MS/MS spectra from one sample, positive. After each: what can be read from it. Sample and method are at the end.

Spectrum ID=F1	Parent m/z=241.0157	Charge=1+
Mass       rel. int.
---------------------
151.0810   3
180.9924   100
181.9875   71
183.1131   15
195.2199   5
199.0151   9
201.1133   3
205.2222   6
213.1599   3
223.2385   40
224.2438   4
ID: Reads as inorganic or metal-containing ion. A better scan would help confirm this. Eluted at 79.2 min.

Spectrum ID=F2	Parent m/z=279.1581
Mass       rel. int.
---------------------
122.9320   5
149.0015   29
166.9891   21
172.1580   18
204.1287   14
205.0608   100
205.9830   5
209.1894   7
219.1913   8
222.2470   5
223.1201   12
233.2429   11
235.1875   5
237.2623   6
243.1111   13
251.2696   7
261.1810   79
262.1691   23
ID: The ion is C16H23O4+. A better scan would help confirm this. Much of the strong signal is not assigned to this ion. Eluted at 79.2 min.

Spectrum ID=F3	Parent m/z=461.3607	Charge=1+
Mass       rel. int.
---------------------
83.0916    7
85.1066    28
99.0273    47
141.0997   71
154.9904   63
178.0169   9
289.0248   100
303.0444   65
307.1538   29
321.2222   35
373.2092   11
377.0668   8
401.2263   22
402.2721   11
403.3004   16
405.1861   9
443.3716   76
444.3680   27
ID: Tentative composition C29H49O4+. A better scan would help confirm this. Much of the strong signal is not assigned to this ion. Eluted at 79.2 min.

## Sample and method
Organism or sample type: Homo sapiens
Mass spectrometer: LTQ Orbitrap Velos
Time: 0 hours
Method: lipidomics, positive mode
Material: Calu-3 2B4 cells
Treatment: mock infection
Title: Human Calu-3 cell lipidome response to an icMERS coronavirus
